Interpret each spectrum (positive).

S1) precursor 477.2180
86.0965 100 <C5H12N+>, 217.0819 76 <C8H13N2O5+>, 243.1346 73 <C11H19N2O4+>, 189.0873 55 <C7H13N2O4+>, 72.0811 50 <C4H10N+>, 102.0550 38 <C4H8NO2+>, 197.1286 37 <C10H17N2O2+>, 84.0443 35 <C4H6NO+>, 74.0605 33 <C3H8NO+>, 132.1021 29 <C6H14NO2+>
What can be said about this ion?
Best ion formula, uncertain: C19H33N4O10+. This spectrum alone may not be enough to confirm it. (p = 0.59). Elutes at 1.2 min.

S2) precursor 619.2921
203.1025 100 <C8H15N2O4+>, 173.1292 64 <C8H17N2O2+>, 70.0654 54 <C4H8N+>, 86.0966 30 <C5H12N+>, 201.1231 13 <C9H17N2O3+>, 72.0810 10 <C4H10N+>, 129.1022 9, 246.0350 7, 159.0914 7 <C10H11N2+>, 364.0153 7
Identity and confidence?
Best ion formula, uncertain: C25H43N6O12+. (p = 0.59). Elutes at 1.2 min.

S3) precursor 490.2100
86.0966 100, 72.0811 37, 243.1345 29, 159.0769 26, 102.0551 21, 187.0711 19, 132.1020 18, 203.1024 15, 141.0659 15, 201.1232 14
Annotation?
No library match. No formula scored well. By mass alone: 159.0769 C6H11N2O3+, 141.0659 C6H9N2O2+, 132.1020 C6H14NO2+, 102.0551 C4H8NO2+, 86.0966 C5H12N+, 72.0811 C4H10N+. Elutes at 1.2 min.

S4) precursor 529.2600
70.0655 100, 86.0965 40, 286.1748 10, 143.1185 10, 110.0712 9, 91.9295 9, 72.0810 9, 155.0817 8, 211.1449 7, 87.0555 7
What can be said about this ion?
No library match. No formula scored well. By mass alone: 155.0817 C7H11N2O2+, 143.1185 C7H15N2O+, 110.0712 C5H8N3+, 87.0555 C3H7N2O+, 86.0965 C5H12N+, 72.0810 C4H10N+, 70.0655 C4H8N+. Elutes at 1.2 min.

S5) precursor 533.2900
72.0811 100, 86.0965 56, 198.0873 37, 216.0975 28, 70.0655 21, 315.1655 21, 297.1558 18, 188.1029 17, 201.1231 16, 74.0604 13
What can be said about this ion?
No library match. Ranked ion formulas (unconfirmed): C27H42N4O5P+ 0.09. By mass alone: 86.0965 C5H12N+, 74.0604 C3H8NO+, 72.0811 C4H10N+, 70.0655 C4H8N+. Elutes at 1.2 min.

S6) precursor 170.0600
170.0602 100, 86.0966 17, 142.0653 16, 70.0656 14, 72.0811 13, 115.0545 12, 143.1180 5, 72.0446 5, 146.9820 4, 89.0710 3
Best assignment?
The ion is C11H8NO+. Elutes at 1.3 min.

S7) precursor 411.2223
411.2225 100 <C17H32N4NaO6+ (precursor)>, 264.1688 55 <C12H23N3NaO2+>, 86.0966 53 <C5H12N+>, 70.0655 41 <C4H8N+>, 310.1744 36 <C13H25N3NaO4+>, 72.0811 34 <C4H10N+>, 136.0764 31 <C8H10NO+>, 211.1054 22 <C8H16N2NaO3+>, 84.0810 21 <C5H10N+>, 84.0444 19 <C4H6NO+>
What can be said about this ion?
Ion C17H32N4NaO6+, likely [M+Na]+ of C17H32N4O6; structure open. (p = 0.88). Elutes at 1.3 min.

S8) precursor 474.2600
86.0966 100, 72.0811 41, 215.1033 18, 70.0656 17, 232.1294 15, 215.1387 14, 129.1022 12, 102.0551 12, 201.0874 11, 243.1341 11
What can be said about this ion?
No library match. Ranked ion formulas (unconfirmed): C25H36N3O6+ 0.28. By mass alone: 102.0551 C4H8NO2+, 86.0966 C5H12N+, 72.0811 C4H10N+, 70.0656 C4H8N+. Elutes at 1.3 min.

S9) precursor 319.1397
188.0708 100 <C11H10NO2+>, 130.0652 45 <C9H8N+>, 86.0966 41 <C5H12N+>, 285.0866 36, 120.0808 30 <C8H10N+>, 302.1134 24 <C15H16N3O4+ loss of NH3>, 243.0756 20 <C13H11N2O3+ loss of C2H8N2O>, 70.0655 20 <C4H8N+>, 146.0603 18 <C9H8NO+>, 205.0977 17 <C11H13N2O2+>
Which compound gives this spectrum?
[M+H]+ of C15H18N4O4; probably Asn-Trp, NC(=O)CC(N)C(=O)NC(Cc1c[nH]c2ccccc12)C(=O)O or a near isomer. (p = 0.74). Elutes at 1.3 min.
Ranked candidates for C15H18N4O4 [M+H]+: 0.74 Asn-Trp, NC(=O)CC(N)C(=O)NC(Cc1c[nH]c2ccccc12)C(=O)O; 0.26 none of these

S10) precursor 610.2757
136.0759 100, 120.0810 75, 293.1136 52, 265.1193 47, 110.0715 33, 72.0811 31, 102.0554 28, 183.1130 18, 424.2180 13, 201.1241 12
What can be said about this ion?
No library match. Ranked ion formulas (unconfirmed): C32H40N3O9+ 0.10. By mass alone: 136.0759 C8H10NO+, 120.0810 C8H10N+, 110.0715 C5H8N3+, 102.0554 C4H8NO2+, 72.0811 C4H10N+. Elutes at 1.3 min.

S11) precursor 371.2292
86.0965 100 <C5H12N+>, 72.0811 87 <C4H10N+>, 70.0655 66 <C4H8N+>, 201.1237 54 <C9H17N2O3+>, 143.1181 53 <C7H15N2O+>, 110.0713 37 <C5H8N3+>, 84.0809 34 <C5H10N+>, 129.1026 27, 130.0499 27 <C5H8NO3+>, 84.0446 24 <C4H6NO+>
What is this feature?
Ion C17H31N4O5+, likely [M+H]+ of C17H30N4O5; structure open. This scan alone may not settle the call. (p = 0.79). Elutes at 1.3 min.

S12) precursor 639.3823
70.0655 100 <C4H8N+>, 141.1028 52 <C7H13N2O+>, 639.3829 48 <C29H51N8O8+ (precursor)>, 169.0973 46 <C8H13N2O2+>, 244.1653 46 <C11H22N3O3+>, 226.1551 29 <C11H20N3O2+>, 147.1131 26 <C6H15N2O2+>, 129.1024 17, 183.1501 16 <C10H19N2O+>, 264.1709 16 <C14H22N3O2+>
Annotation?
[M+H]+ of C29H50N8O8; a weak lead is CC(C)CC(NC(=O)C1CCCN1C(=O)C(C)N)C(=O)NC(CC(N)=O)C(=O)N1CCCC1C(=O)NC(CCCCN)C(=O)O or something close to it. (p = 0.52). Elutes at 1.3 min.
Ranked candidates for C29H50N8O8 [M+H]+: 0.28 CC(C)CC(NC(=O)C1CCCN1C(=O)C(C)N)C(=O)NC(CC(N)=O)C(=O)N1CCCC1C(=O)NC(CCCCN)C(=O)O; 0.72 none of these

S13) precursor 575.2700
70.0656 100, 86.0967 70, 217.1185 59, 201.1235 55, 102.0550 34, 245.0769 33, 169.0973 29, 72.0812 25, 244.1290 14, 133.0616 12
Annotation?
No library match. No formula scored well. By mass alone: 169.0973 C8H13N2O2+, 102.0550 C4H8NO2+, 86.0967 C5H12N+, 72.0812 C4H10N+, 70.0656 C4H8N+. Elutes at 1.3 min.

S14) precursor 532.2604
86.0965 100 <C5H12N+>, 201.0872 53 <C8H13N2O4+>, 72.0810 33 <C4H10N+>, 136.0759 23 <C8H10NO+>, 70.0653 19 <C4H8N+>, 173.0918 19 <C7H13N2O3+>, 243.1343 14 <C11H19N2O4+>, 216.0984 13 <C8H14N3O4+>, 215.1398 10 <C10H19N2O3+>, 102.0551 9 <C4H8NO2+>
What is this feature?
Best ion formula, uncertain: C22H38N5O10+. (p = 0.54). Elutes at 1.4 min.

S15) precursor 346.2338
86.0966 100 <C5H12N+>, 199.1806 33 <C11H23N2O+>, 70.0655 10 <C4H8N+>, 227.1755 10 <C12H23N2O2+>, 129.1023 7, 215.1387 6 <C10H19N2O3+>, 72.0811 6 <C4H10N+>, 233.1503 5 <C10H21N2O4+>, 84.0809 4
What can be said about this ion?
[M+H]+ of C16H31N3O5; a weak lead is Leu-Leu-Thr, CC(C)CC(N)C(=O)NC(CC(C)C)C(=O)NC(C(=O)O)C(C)O or something close to it. (p = 0.51). Elutes at 1.4 min.

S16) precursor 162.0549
162.0552 100 <C9H8NO2+ (precursor)>, 134.0602 11 <C8H8NO+ loss of CO>, 144.0446 10 <C9H6NO+ loss of H2O>, 116.0496 6 <C8H6N+ loss of CH2O2>, 139.9823 5, 116.9660 3, 84.9600 2, 89.0387 1 <C7H5+ loss of C2H3NO2>, 80.9454 1, 138.9860 1
Identity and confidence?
Ion C9H8NO2+, likely [M+H]+ of C9H7NO2; structure open. (p = 0.81). Elutes at 1.4 min.
Ranked candidates for C9H7NO2 [M+H]+: 0.13 2,4-Quinolinediol, Oc1cc(O)c2ccccc2n1; 0.04 2,3-dihydroisoquinoline-1,4-dione, O=C1CNC(=O)c2ccccc21; 0.03 quinoline-2,6-diol, Oc1ccc2nc(O)ccc2c1; 0.03 1,2-dihydroisoquinoline-3,4-dione, O=C1NCc2ccccc2C1=O; 0.77 none of these

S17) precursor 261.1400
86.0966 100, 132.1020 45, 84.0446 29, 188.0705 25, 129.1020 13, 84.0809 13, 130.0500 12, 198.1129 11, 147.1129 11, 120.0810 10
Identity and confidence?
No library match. No formula scored well. By mass alone: 147.1129 C6H15N2O2+, 132.1020 C6H14NO2+, 86.0966 C5H12N+, 84.0809 C5H10N+, 84.0446 C4H6NO+. Elutes at 1.4 min.

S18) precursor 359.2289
86.0966 100 <C5H12N+>, 72.0811 36 <C4H10N+>, 70.0655 32 <C4H8N+>, 199.1807 21 <C11H23N2O+>, 118.0864 15 <C5H12NO2+>, 129.1024 15, 196.1447 13 <C10H18N3O+>, 197.1285 11 <C10H17N2O2+>, 84.0444 10 <C4H6NO+>, 84.0812 8 <C5H10N+>
Annotation?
[M+H]+ of C16H30N4O5; a weak lead is Gln-Val-Leu, CC(C)CC(NC(=O)C(NC(=O)C(N)CCC(N)=O)C(C)C)C(=O)O or something close to it. (p = 0.51). Elutes at 1.4 min.
Ranked candidates for C16H30N4O5 [M+H]+: 0.17 Gln-Val-Leu, CC(C)CC(NC(=O)C(NC(=O)C(N)CCC(N)=O)C(C)C)C(=O)O; 0.10 Gln-Val-Ile, CCC(C)C(NC(=O)C(NC(=O)C(N)CCC(N)=O)C(C)C)C(=O)O; 0.05 Gln-Leu-Val, CC(C)CC(NC(=O)C(N)CCC(N)=O)C(=O)NC(C(=O)O)C(C)C; 0.68 none of these

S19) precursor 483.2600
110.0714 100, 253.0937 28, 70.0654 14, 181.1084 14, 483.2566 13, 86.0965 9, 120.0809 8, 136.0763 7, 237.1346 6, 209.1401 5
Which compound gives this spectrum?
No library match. Ranked ion formulas (unconfirmed): C26H35N4O5+ 0.30. By mass alone: 136.0763 C8H10NO+, 120.0809 C8H10N+, 110.0714 C5H8N3+, 86.0965 C5H12N+, 70.0654 C4H8N+. Elutes at 1.4 min.

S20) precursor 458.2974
70.0654 100 <C4H8N+>, 86.0965 75 <C5H12N+>, 147.0768 45 <C5H11N2O3+>, 246.1437 31, 72.0811 30 <C4H10N+>, 229.1553 29 <C11H21N2O3+>, 213.1586 25, 129.1023 24, 185.1651 22 <C10H21N2O+>, 84.0809 21 <C5H10N+>
Identity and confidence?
Best ion formula, uncertain: C21H40N5O6+. This ion alone may not settle the call. (p = 0.80). Elutes at 1.4 min.

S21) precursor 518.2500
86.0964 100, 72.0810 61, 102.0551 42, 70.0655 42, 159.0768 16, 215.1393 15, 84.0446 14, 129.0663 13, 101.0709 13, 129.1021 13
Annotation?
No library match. No formula scored well. By mass alone: 159.0768 C6H11N2O3+, 129.0663 C5H9N2O2+, 102.0551 C4H8NO2+, 101.0709 C4H9N2O+, 86.0964 C5H12N+, 84.0446 C4H6NO+, 72.0810 C4H10N+, 70.0655 C4H8N+. Elutes at 1.5 min.

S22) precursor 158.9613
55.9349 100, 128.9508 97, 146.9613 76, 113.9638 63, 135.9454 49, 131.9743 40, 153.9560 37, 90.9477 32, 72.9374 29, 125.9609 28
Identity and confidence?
Likely inorganic or metal-containing ion. (p = 0.80). Elutes at 1.5 min.

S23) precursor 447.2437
86.0966 100 <C5H12N+>, 72.0811 44 <C4H10N+>, 228.1337 20 <C10H18N3O3+>, 70.0656 19 <C4H8N+>, 201.1232 14 <C9H17N2O3+>, 183.1131 13 <C9H15N2O2+>, 102.0551 12 <C4H8NO2+>, 187.1075 11 <C8H15N2O3+>, 229.1175 10 <C10H17N2O4+>, 219.1347 10 <C9H19N2O4+>
Annotation?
Ion C19H35N4O8+, likely [M+H]+ of C19H34N4O8; structure open. (p = 0.82). Elutes at 1.5 min.

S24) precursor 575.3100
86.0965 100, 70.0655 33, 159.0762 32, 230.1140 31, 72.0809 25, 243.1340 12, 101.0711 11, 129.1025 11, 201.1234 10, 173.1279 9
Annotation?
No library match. No formula scored well. By mass alone: 159.0762 C6H11N2O3+, 101.0711 C4H9N2O+, 86.0965 C5H12N+, 72.0809 C4H10N+, 70.0655 C4H8N+. Elutes at 1.6 min.

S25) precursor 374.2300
86.0965 100 <C5H12N+>, 199.1805 35 <C11H23N2O+>, 227.1756 12 <C12H23N2O2+>, 72.0811 10 <C4H10N+>, 148.0604 9 <C5H10NO4+>, 70.0655 5 <C4H8N+>, 129.1023 5, 261.1440 5 <C11H21N2O5+>, 84.0810 5 <C5H10N+>, 147.1130 4
What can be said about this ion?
[M+H]+ of C17H31N3O6; a weak lead is Ile-Ile-Glu, CCC(C)C(N)C(=O)NC(C(=O)NC(CCC(=O)O)C(=O)O)C(C)CC or something close to it. (p = 0.51). Elutes at 1.6 min.
Ranked candidates for C17H31N3O6 [M+H]+: 0.16 Ile-Ile-Glu, CCC(C)C(N)C(=O)NC(C(=O)NC(CCC(=O)O)C(=O)O)C(C)CC; 0.10 Leu-Leu-Glu, CC(C)CC(N)C(=O)NC(CC(C)C)C(=O)NC(CCC(=O)O)C(=O)O; 0.07 Ile-Leu-Glu, CCC(C)C(N)C(=O)NC(CC(C)C)C(=O)NC(CCC(=O)O)C(=O)O; 0.05 Leu-Ile-Glu, CCC(C)C(NC(=O)C(N)CC(C)C)C(=O)NC(CCC(=O)O)C(=O)O; 0.62 none of these

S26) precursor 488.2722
86.0965 100 <C5H12N+>, 72.0810 58 <C4H10N+>, 70.0655 31 <C4H8N+>, 242.1496 29 <C11H20N3O3+>, 131.1181 21 <C6H15N2O+>, 84.0807 10 <C5H10N+>, 129.1021 10, 229.1182 9 <C10H17N2O4+>, 84.0444 9 <C4H6NO+>, 247.1287 8 <C10H19N2O5+>
What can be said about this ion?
Best ion formula, uncertain: C21H38N5O8+. (p = 0.68). Elutes at 1.6 min.

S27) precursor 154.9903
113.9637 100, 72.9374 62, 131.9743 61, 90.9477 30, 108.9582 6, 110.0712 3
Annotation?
Likely inorganic or metal-containing ion. (p = 0.80). Elutes at 1.6 min.

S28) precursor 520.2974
72.0811 100 <C4H10N+>, 86.0965 46 <C5H12N+>, 270.1448 44 <C12H20N3O4+>, 171.0768 22 <C7H11N2O3+>, 288.1568 17, 185.1649 13 <C10H21N2O+>, 258.1593 11 <C15H20N3O+>, 233.1497 11 <C10H21N2O4+>, 215.1389 10 <C10H19N2O3+>, 189.0869 10 <C7H13N2O4+>
Which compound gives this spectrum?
[M+H]+ of C22H41N5O9; a weak lead is Seryl-Threonyl-Valyl-Leucyl-Threonine, CC(C)CC(NC(=O)C(NC(=O)C(NC(=O)C(N)CO)C(C)O)C(C)C)C(=O)NC(C(=O)O)C(C)O or something close to it. Likely class: Carboxylic acids and derivatives. (p = 0.51). Elutes at 1.6 min.
Ranked candidates for C22H41N5O9 [M+H]+: 0.51 Seryl-Threonyl-Valyl-Leucyl-Threonine, CC(C)CC(NC(=O)C(NC(=O)C(NC(=O)C(N)CO)C(C)O)C(C)C)C(=O)NC(C(=O)O)C(C)O; 0.49 none of these

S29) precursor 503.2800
101.0711 100 <C4H9N2O+>, 129.1022 74, 86.0965 69 <C5H12N+>, 72.0810 54 <C4H10N+>, 285.1554 50, 157.0971 46 <C7H13N2O2+>, 84.0445 33 <C4H6NO+>, 70.0655 26 <C4H8N+>, 106.0500 20 <C3H8NO3+>, 197.1284 10 <C10H17N2O2+>
Annotation?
Best ion formula, uncertain: C21H39N6O8+. This scan alone may not settle the call. (p = 0.73). Elutes at 1.6 min.

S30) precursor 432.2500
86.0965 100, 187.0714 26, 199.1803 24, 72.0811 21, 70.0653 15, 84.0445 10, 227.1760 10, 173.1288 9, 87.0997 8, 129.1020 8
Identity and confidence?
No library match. No formula scored well. By mass alone: 173.1288 C8H17N2O2+, 86.0965 C5H12N+, 84.0445 C4H6NO+, 72.0811 C4H10N+, 70.0653 C4H8N+. Elutes at 1.7 min.

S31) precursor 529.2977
70.0654 100 <C4H8N+>, 187.1082 63 <C8H15N2O3+>, 86.0965 60 <C5H12N+>, 316.1873 44 <C14H26N3O5+>, 72.0810 31 <C4H10N+>, 110.0713 24 <C5H8N3+>, 199.1078 21 <C9H15N2O3+>, 219.1351 11 <C10H15N6+>, 136.0756 11 <C8H10NO+>, 171.1125 10 <C8H15N2O2+>
Identity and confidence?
Best ion formula, uncertain: C23H41N6O8+. (p = 0.72). Elutes at 1.7 min.

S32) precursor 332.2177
173.1286 100 <C8H17N2O2+>, 86.0965 30 <C5H12N+>, 201.1229 25 <C9H17N2O3+>, 72.0811 23 <C4H10N+>, 70.0655 21 <C4H8N+>, 101.0711 13 <C4H9N2O+>, 129.1026 12, 84.0809 11 <C5H10N+>, 120.0809 11 <C8H10N+>, 74.0602 11 <C3H8NO+>
Best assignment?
Ion C15H30N3O5+, likely [M+H]+ of C15H29N3O5; structure open. (p = 0.95). Elutes at 1.7 min.
Ranked candidates for C15H29N3O5 [M+H]+: 0.20 Thr-Val-Leu, CC(C)CC(NC(=O)C(NC(=O)C(N)C(C)O)C(C)C)C(=O)O; 0.14 Thr-Val-Ile, CCC(C)C(NC(=O)C(NC(=O)C(N)C(C)O)C(C)C)C(=O)O; 0.66 none of these

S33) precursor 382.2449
110.0713 100 <C5H8N3+>, 223.1556 48 <C11H19N4O+>, 251.1505 35 <C12H19N4O2+>, 86.0965 35 <C5H12N+>, 72.0810 27 <C4H10N+>, 178.1339 20 <C10H16N3+>, 70.0653 18 <C4H8N+>, 156.0767 12 <C6H10N3O2+>, 120.0808 11 <C8H10N+>, 136.0756 9 <C8H10NO+>
Which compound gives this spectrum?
[M+H]+ of C18H31N5O4; a weak lead is CCC(C)C(NC(=O)C(Cc1cnc[nH]1)NC(=O)C(N)CC(C)C)C(=O)O or something close to it. (p = 0.52). Elutes at 1.7 min.

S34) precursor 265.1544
72.0811 100 <C4H10N+>, 166.0864 15 <C9H12NO2+ loss of C5H9NO>, 120.0808 12 <C8H10N+>, 55.0547 6 <C4H7+>
Best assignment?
[M+H]+ of C14H20N2O3; probably Valylphenylalanine, CC(C)C(N)C(=O)NC(Cc1ccccc1)C(=O)O or a near isomer. (p = 0.77). Elutes at 1.7 min.
Ranked candidates for C14H20N2O3 [M+H]+: 0.77 Valylphenylalanine, CC(C)C(N)C(=O)NC(Cc1ccccc1)C(=O)O; 0.23 none of these

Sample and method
Source: Mus musculus
Instrument: Q Exactive
Extract: methanol-water (1:1)
Method: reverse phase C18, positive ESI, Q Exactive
Project: ABX 3D Mouse Plates 1-16
Tags: 3DMouse
Accession: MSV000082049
